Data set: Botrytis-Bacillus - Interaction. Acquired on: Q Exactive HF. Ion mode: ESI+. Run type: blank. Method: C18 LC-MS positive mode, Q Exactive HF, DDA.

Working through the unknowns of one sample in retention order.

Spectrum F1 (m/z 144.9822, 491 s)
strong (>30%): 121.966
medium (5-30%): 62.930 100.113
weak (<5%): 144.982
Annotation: Reads as inorganic or metal-containing ion. (p = 0.80)

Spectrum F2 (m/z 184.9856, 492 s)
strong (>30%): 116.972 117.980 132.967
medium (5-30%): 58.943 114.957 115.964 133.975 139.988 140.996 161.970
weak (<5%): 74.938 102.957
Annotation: Reads as inorganic or metal-containing ion. (p = 0.80)

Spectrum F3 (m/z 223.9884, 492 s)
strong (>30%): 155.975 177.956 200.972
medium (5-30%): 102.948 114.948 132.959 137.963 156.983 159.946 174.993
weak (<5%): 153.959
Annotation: Reads as inorganic or metal-containing ion. (p = 0.80)

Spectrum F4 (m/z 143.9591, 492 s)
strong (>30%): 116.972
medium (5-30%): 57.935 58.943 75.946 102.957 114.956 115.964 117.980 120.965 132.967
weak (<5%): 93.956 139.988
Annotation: Reads as inorganic or metal-containing ion. (p = 0.80)

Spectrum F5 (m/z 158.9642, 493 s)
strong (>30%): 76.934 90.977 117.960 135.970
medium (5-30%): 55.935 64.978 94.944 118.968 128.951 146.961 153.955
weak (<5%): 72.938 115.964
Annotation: Reads as inorganic or metal-containing ion. (p = 0.80)

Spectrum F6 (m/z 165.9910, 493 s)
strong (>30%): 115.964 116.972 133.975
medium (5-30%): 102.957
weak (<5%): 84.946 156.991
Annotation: Reads as inorganic or metal-containing ion. (p = 0.80)

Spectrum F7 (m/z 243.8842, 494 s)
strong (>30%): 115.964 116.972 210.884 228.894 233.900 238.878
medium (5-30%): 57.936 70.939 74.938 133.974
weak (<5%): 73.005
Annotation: Reads as inorganic or metal-containing ion. (p = 0.80)

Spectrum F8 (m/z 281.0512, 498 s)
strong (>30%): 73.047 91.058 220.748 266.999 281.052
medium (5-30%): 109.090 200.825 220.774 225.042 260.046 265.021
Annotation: Reads as siloxane background ion. (p = 0.95)

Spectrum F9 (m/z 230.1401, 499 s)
strong (>30%): 230.140 [C12H16N5+ precursor]
medium (5-30%): 124.087 [C6H10N3+] 148.087 [C8H10N3+] 221.986
weak (<5%): 59.997 82.066 [C5H8N+] 91.879 129.064 189.114 [C10H13N4+]
Annotation: Ion formula C12H16N5+; adduct and structure open. Likely class: Diazines. A better scan would help confirm this. (p = 0.97)

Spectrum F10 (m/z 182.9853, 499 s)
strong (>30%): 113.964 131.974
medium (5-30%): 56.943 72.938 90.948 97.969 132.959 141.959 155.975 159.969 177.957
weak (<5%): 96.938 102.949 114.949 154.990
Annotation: Reads as inorganic or metal-containing ion. (p = 0.80)

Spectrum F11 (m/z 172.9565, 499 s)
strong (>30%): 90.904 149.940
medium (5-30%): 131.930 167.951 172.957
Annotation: Reads as inorganic or metal-containing ion. (p = 0.80)

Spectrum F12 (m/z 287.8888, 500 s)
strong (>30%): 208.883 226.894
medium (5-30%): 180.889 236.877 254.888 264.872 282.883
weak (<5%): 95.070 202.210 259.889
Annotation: Reads as inorganic or metal-containing ion. (p = 0.80)

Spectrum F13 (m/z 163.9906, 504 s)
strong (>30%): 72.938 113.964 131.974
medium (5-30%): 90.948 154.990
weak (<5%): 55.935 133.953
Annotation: Reads as inorganic or metal-containing ion. (p = 0.80)

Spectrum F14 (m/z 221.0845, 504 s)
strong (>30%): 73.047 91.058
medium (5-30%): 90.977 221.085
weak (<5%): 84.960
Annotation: Reads as metal adduct ion. A better scan would help confirm this. (p = 0.95)

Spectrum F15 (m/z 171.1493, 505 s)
strong (>30%): 72.045 [C3H6NO+] 89.071 [C3H9N2O+] 171.149 [C9H19N2O+ precursor]
medium (5-30%): 55.055 [C4H7+] 83.086 [C6H11+] 88.908 125.962 130.966 147.945 148.977
Annotation: Ion C9H19N2O+, likely [M+H]+ of C9H18N2O; structure open. (p = 0.89).
Possible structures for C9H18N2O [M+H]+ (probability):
- 3-Cyclohexyl-1,1-dimethylurea, CN(C)C(=O)NC1CCCCC1 (28%)
- not listed (72%)

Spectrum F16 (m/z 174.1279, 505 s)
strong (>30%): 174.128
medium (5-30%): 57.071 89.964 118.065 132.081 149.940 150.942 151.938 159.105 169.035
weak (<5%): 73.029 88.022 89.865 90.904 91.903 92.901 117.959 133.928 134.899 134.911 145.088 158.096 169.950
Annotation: Likely 2,2,4-Trimethyl-1,2-dihydroquinoline, CC1=CC(C)(C)Nc2ccccc21 (C12H15N, [M+H]+).
